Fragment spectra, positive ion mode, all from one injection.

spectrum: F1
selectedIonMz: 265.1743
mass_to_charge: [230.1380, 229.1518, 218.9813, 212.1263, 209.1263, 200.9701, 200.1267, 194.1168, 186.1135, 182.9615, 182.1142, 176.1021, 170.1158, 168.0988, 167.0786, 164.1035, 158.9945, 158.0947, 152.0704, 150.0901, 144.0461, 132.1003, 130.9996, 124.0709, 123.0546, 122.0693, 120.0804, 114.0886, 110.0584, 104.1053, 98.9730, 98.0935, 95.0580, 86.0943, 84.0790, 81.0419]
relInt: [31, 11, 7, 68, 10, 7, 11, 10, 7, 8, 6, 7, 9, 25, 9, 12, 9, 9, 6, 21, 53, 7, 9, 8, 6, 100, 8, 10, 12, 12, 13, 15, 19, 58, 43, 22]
annotation: ["C11H20NO4+ loss of H2O + NH3", "C11H21N2O3+ loss of 2 H2O", null, "C11H18NO3+ loss of 2 H2O + NH3", null, null, "C10H18NO3+ loss of CH7NO2", "C11H16NO2+ loss of H9NO3", null, null, "C10H16NO2+ loss of CH9NO3", null, "C9H16NO2+ loss of C2H9NO3", "C9H14NO2+ loss of C2H11NO3", "C8H11N2O2+ loss of C3H14O3", null, null, null, null, "C9H12NO+", null, "C6H14NO2+", null, null, "C6H7N2O+", null, "C8H10N+", null, "C6H8NO+", "C5H14NO+", null, null, null, "C5H12N+", "C5H10N+", null]
-> Likely formula C11H24N2O5 ([M+H]+, ion C11H25N2O5+). Eluted at 0.2 min.
Ranked candidates for C11H24N2O5 [M+H]+: NCCCCCNC(C=O)C(O)C(O)C(O)CO (in silico), p=0.05; NCCCCCNCC(=O)C(O)C(O)C(O)CO (in silico), p=0.04; NCCCCCNC1C(O)OC(CO)C(O)C1O (in silico), p=0.03; none of these, p=0.88

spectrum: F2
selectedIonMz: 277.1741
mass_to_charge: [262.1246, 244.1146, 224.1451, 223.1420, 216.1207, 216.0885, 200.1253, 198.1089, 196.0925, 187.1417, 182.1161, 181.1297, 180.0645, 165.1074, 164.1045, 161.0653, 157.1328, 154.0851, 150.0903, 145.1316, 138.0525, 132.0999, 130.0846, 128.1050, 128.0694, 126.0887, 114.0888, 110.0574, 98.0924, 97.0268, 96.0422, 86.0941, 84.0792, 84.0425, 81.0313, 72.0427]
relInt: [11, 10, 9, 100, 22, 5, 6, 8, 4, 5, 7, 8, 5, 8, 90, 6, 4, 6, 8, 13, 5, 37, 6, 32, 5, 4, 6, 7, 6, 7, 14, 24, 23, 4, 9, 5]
annotation: [null, null, null, "C12H19N2O2+ loss of 3 H2O", "C10H18NO4+ loss of C2H7NO", null, "C10H18NO3+ loss of C2H7NO2", "C10H16NO3+ loss of C2H9NO2", null, "C9H19N2O2+ loss of C3H6O3", "C10H16NO2+ loss of C2H9NO3", null, null, null, "C10H14NO+", null, "C8H17N2O+", null, "C9H12NO+", "C7H17N2O+", "C7H8NO2+", "C6H14NO2+", "C6H12NO2+", "C7H14NO+", "C6H10NO2+", "C7H12NO+", "C6H12NO+", null, null, "C5H5O2+", "C5H6NO+", null, "C5H10N+", "C4H6NO+", null, "C3H6NO+"]
-> Likely formula C12H24N2O5 ([M+H]+, ion C12H25N2O5+). Eluted at 0.3 min.
Ranked candidates for C12H24N2O5 [M+H]+: CC(=O)NCCCCCNCC(=O)C(O)C(O)CO (in silico), p=0.14; CC(=O)NCCCCCNCC1(O)OCC(O)C1O (in silico), p=0.04; CC(=O)NCCCCCNCC1OC(O)C(O)C1O (in silico), p=0.03; none of these, p=0.79

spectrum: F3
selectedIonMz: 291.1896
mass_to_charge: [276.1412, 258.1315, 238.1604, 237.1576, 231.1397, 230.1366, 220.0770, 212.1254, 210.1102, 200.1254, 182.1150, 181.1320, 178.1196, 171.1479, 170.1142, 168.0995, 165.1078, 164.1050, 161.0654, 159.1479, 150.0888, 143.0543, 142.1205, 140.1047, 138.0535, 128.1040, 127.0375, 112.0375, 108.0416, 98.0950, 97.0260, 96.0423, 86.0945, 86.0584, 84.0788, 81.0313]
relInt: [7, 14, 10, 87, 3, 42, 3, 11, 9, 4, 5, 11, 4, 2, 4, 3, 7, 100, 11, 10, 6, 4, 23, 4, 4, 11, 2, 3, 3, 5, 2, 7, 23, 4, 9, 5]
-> Neutral losses: 3 H2O to 237.1576, C5H8O4 to 159.1479. Small ions: 98.0950 C6H12N+, 86.0945 C5H12N+, 84.0788 C5H10N+. Often a marker: 86.0945 (leucine or isoleucine immonium); isomers are possible. Ranked ion formulas (unconfirmed): C13H27N2O5+ 0.32. Eluted at 0.4 min.

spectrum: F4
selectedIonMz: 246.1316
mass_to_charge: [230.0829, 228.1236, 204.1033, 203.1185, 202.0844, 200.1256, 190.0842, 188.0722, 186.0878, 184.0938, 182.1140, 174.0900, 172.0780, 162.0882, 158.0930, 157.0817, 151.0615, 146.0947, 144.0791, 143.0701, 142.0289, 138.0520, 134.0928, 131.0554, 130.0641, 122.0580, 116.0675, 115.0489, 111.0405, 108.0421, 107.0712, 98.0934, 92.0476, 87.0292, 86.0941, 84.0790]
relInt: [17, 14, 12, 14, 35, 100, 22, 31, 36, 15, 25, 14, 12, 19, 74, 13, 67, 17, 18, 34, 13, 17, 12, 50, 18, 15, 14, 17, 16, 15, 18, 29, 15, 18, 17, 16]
annotation: [null, null, null, null, null, "C10H18NO3+ loss of CH2O2", null, null, null, "C9H14NO3+ loss of C2H6O2", null, "C11H12NO+ loss of H8O4", null, null, null, null, null, "C10H12N+", "C10H10N+", null, null, null, null, null, "C9H8N+", "C7H8NO+", null, null, null, "C6H6NO+", null, null, "C6H6N+", null, null, "C5H10N+"]
-> Best ion formula, uncertain: C11H20NO5+. A better scan would help confirm this. Eluted at 0.4 min.

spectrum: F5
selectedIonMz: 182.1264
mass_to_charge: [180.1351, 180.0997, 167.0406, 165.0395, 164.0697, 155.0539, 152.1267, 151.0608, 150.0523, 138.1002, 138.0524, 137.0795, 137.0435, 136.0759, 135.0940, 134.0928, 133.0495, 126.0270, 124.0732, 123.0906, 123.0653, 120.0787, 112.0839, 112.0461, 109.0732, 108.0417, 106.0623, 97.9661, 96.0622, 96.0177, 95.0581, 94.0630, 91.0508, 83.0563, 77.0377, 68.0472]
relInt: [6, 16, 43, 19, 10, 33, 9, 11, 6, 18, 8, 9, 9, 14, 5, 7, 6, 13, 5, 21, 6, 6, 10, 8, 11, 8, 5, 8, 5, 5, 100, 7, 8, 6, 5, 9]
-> Small ions: 123.0906 C7H11N2+, 77.0377 C6H5+. Eluted at 0.4 min.

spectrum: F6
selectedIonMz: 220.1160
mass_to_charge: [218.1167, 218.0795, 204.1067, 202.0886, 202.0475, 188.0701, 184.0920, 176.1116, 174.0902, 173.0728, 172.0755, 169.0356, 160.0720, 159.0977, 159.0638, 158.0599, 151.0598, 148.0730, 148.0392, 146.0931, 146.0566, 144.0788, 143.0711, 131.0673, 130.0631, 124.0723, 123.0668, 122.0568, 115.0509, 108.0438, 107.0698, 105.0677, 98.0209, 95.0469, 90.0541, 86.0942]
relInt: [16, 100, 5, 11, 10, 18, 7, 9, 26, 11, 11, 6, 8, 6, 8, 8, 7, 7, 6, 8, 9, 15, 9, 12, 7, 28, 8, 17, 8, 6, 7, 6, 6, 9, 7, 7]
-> Best ion formula, uncertain: C9H18NO5+. A better scan would help confirm this. Some main peaks are unassigned, so the spectrum may be mixed. Eluted at 0.5 min.

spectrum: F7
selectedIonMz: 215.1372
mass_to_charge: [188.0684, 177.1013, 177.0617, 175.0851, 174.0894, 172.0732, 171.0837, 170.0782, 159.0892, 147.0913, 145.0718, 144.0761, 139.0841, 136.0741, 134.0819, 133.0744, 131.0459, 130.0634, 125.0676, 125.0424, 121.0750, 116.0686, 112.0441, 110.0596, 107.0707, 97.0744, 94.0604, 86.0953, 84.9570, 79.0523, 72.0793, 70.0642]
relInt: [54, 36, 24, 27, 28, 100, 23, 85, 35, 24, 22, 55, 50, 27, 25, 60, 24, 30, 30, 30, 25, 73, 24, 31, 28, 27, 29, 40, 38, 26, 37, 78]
annotation: [null, null, null, null, null, null, null, "C8H12NO3+ loss of C2H7N", null, "C9H11N2+ loss of CH8O3", null, null, "C7H11N2O+ loss of C3H8O2", "C8H10NO+ loss of C2H9NO2", null, "C8H9N2+ loss of C2H10O3", null, "C9H8N+ loss of CH11NO3", null, null, "C7H9N2+ loss of C3H10O3", "C5H10NO2+ loss of C5H9NO", null, "C6H8NO+", null, "C5H9N2+", null, "C5H12N+", null, "C6H7+", "C4H10N+", "C4H8N+"]
-> Likely formula C10H18N2O3 ([M+H]+, ion C10H19N2O3+). A better scan would help confirm this. Eluted at 0.6 min.
Ranked candidates for C10H18N2O3 [M+H]+: Valylproline, CC(C)C(N)C(=O)N1CCCC1C(=O)O, p=0.46; none of these, p=0.54

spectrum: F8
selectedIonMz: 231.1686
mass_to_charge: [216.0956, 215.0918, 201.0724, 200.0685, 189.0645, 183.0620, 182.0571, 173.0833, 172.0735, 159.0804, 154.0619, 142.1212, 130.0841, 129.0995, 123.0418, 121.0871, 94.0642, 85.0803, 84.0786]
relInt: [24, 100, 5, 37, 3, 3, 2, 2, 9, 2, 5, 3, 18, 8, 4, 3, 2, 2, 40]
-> The ion is C11H23N2O3+. A better scan would help confirm this. Some main peaks are unassigned, so the spectrum may be mixed. Eluted at 0.6 min.

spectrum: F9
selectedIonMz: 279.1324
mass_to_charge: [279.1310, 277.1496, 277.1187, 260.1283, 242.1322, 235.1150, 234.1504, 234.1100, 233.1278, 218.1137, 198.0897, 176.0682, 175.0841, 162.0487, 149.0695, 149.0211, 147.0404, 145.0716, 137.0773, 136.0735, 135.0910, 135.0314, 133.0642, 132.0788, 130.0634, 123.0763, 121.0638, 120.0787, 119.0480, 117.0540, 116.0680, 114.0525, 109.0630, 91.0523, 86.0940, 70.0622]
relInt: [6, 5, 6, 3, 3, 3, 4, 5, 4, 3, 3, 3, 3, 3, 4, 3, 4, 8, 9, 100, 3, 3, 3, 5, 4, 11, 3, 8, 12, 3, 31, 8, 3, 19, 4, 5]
annotation: ["C14H19N2O4+ precursor", null, null, null, null, null, null, "C13H16NO3+ loss of CH3NO", null, null, null, null, null, null, null, null, null, null, null, "C8H10NO+", null, null, null, "C9H10N+", null, "C3H11N2O3+", null, "C8H10N+", "C8H7O+", null, null, "C5H8NO2+", null, "C7H7+", null, null]
-> [M+H]+ of C14H18N2O4; a weak lead is tyrosyl-proline, NC(Cc1ccc(O)cc1)C(=O)N1CCCC1C(=O)O or something close to it. Eluted at 0.6 min.
Ranked candidates for C14H18N2O4 [M+H]+: tyrosyl-proline, NC(Cc1ccc(O)cc1)C(=O)N1CCCC1C(=O)O, p=0.57; none of these, p=0.43

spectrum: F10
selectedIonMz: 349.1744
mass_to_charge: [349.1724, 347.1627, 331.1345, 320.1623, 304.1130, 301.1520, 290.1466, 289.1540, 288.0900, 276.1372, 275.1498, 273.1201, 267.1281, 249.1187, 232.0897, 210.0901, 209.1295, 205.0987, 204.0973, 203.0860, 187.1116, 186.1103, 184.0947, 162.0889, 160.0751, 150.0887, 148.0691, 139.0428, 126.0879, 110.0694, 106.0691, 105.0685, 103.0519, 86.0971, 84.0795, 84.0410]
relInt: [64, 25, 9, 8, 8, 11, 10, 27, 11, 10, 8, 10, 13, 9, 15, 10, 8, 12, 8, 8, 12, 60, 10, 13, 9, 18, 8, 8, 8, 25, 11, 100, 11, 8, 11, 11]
annotation: ["C18H25N2O5+ precursor", null, null, null, "C16H18NO5+ loss of C2H7N", "C17H21N2O3+ loss of CH4O2", null, "C16H21N2O3+ loss of C2H4O2", null, null, null, "C15H17N2O3+ loss of C3H8O2", null, "C13H17N2O3+", null, null, "C16H17+", "C16H13+", null, null, null, "C9H16NO3+", "C9H14NO3+", "C10H12NO+", "C10H10NO+", "C9H12NO+", null, null, null, null, null, "C8H9+", "C8H7+", null, "C5H10N+", null]
-> Best ion formula, uncertain: C18H25N2O5+. A better scan would help confirm this. Eluted at 0.6 min.

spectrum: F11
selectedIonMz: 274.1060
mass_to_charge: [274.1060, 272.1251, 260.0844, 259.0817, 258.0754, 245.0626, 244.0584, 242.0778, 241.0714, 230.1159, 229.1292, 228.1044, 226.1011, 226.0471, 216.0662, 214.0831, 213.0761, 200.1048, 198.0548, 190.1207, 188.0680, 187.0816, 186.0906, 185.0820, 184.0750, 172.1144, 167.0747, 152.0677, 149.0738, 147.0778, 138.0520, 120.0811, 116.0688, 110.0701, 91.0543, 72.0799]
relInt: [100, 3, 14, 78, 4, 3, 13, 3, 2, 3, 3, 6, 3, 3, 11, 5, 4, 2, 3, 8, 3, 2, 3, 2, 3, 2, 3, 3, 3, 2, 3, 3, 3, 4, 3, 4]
annotation: ["C15H16NO4+ precursor", null, null, null, "C14H12NO4+ loss of CH4", null, "C13H10NO4+ loss of C2H6", null, null, "C14H16NO2+ loss of CO2", null, null, null, null, null, "C13H12NO2+ loss of C2H4O2", null, null, null, "C12H16NO+ loss of C3O3", "C11H10NO2+ loss of C4H6O2", null, null, null, null, null, null, null, null, null, null, null, null, null, null, "C4H10N+"]
-> Likely formula C15H15NO4 ([M+H]+, ion C15H16NO4+). Eluted at 0.7 min.

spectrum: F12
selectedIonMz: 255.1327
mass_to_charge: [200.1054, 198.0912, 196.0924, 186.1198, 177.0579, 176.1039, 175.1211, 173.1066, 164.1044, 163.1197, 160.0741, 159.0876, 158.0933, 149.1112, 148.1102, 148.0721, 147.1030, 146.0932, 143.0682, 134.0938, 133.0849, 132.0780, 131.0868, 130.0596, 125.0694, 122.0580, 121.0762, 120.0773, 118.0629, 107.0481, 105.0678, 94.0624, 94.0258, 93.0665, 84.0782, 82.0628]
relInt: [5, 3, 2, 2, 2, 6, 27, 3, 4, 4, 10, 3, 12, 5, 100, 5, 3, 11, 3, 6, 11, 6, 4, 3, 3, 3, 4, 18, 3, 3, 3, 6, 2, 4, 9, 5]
annotation: [null, null, null, null, null, "C11H14NO+ loss of CH5NO3", "C11H15N2+ loss of CH4O4", null, "C10H14NO+ loss of C2H5NO3", null, "C10H10NO+ loss of C2H9NO3", null, null, null, "C10H14N+", null, null, null, null, "C9H12N+", "C6H13O3+", null, null, null, null, null, null, null, null, null, null, null, null, null, null, null]
-> Likely formula C12H18N2O4 ([M+H]+, ion C12H19N2O4+). Eluted at 0.7 min.
Ranked candidates for C12H18N2O4 [M+H]+: pyrraline, NC(CCCCn1c(C=O)ccc1CO)C(=O)O, p=0.30; none of these, p=0.70

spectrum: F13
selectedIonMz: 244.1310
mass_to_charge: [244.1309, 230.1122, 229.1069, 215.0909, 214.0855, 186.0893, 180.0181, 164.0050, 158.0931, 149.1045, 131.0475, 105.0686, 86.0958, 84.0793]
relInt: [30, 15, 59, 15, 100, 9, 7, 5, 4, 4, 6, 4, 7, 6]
annotation: ["C15H18NO2+ precursor", null, null, null, "C13H12NO2+ loss of C2H6", "C12H12NO+ loss of C3H6O", null, null, null, null, "C9H7O+", "C8H9+", "C5H12N+", "C5H10N+"]
-> Likely formula C15H17NO2 ([M+H]+, ion C15H18NO2+). Eluted at 1.5 min.
Ranked candidates for C15H17NO2 [M+H]+: 5,8-dimethoxy-1,2,3,4-tetrahydroacridine, COc1ccc(OC)c2nc3c(cc12)CCCC3, p=0.13; none of these, p=0.87

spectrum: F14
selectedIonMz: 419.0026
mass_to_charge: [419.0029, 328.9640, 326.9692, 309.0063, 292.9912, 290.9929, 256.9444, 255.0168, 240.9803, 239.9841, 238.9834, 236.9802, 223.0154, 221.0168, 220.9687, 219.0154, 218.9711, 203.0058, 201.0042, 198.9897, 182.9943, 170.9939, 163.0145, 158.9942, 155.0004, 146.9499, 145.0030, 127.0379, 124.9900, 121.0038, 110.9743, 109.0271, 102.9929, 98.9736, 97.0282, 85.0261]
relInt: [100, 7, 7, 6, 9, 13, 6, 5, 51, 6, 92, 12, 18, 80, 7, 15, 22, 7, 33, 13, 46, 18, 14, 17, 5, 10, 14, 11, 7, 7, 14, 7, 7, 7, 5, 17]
annotation: ["C12H19Cl3NaO8+ precursor", null, null, null, "C9H12Cl2NaO5+", "C9H14Cl3O4+", null, "C9H13Cl2O4+", "C11H7Cl2O2+", null, null, null, null, null, null, null, null, null, null, null, null, null, null, null, "C5H9Cl2O+", null, null, "C6H7O3+", "C4H7Cl2+", null, "C3H5Cl2+", "C6H5O2+", "C4H4ClO+", null, "C5H5O2+", "C2H6NaO2+"]
-> Likely Sucralose, OCC1OC(OC2(CCl)OC(CCl)C(O)C2O)C(O)C(O)C1Cl or a close isomer (C12H19Cl3O8, [M+Na]+). Class: Organooxygen compounds. Eluted at 2.5 min.
Ranked candidates for C12H19Cl3O8 [M+Na]+: Sucralose, OCC1OC(OC2(CCl)OC(CCl)C(O)C2O)C(O)C(O)C1Cl, p=0.31; OC1C(CCl)OC(OC2(CCl)OC(CCl)C(O)C2O)C(O)C1O, p=0.18; OCC1OC(CCl)(OC2OC(CCl)C(Cl)C(O)C2O)C(O)C1O, p=0.12; OCC1(OC2OC(CCl)C(Cl)C(O)C2O)OC(CCl)C(O)C1O, p=0.11; CC1(OC2OC(CO)C(Cl)C(O)C2O)OC(C(Cl)Cl)C(O)C1O, p=0.08; none of these, p=0.20

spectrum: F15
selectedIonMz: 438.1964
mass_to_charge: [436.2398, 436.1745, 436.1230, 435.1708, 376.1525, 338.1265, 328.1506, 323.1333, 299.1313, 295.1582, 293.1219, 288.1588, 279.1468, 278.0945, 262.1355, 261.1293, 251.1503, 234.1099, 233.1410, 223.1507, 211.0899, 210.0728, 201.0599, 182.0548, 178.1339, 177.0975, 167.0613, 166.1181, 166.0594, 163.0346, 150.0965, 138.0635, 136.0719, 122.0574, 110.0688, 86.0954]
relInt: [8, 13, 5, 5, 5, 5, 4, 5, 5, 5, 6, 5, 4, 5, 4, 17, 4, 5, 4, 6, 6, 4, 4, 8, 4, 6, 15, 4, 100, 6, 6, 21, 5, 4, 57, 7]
annotation: [null, null, null, null, null, null, null, "C14H19N4O5+", "C12H19N4O5+", "C10H23N4O6+", "C13H17N4O4+", null, "C18H19N2O+", "C9H16N3O7+", null, "C12H21O6+", "C17H19N2+", "C13H16NO3+", null, "C10H23O5+", "C6H15N2O6+", null, "C6H9N4O4+", "C7H8N3O3+", null, null, null, "C5H16N3O3+", "C7H8N3O2+", "C4H7N2O5+", null, "C6H8N3O+", null, null, "C5H8N3+", "C5H12N+"]
-> Likely formula C19H27N5O7 ([M+H]+, ion C19H28N5O7+). Class: Carboxylic acids and derivatives. A better scan would help confirm this. Eluted at 2.5 min.

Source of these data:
Organism or sample type: Homo sapiens
Mass spectrometer: maXis
Preparation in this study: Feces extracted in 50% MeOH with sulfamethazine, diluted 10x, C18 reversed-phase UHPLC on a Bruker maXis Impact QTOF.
Sample: clinical group: HIV infection with opioid and methamphetamine addiction; treatment: no buffer; extract: 50% methanol; method: C18 RP-UHPLC, Bruker maXis Impact; material: feces
Project: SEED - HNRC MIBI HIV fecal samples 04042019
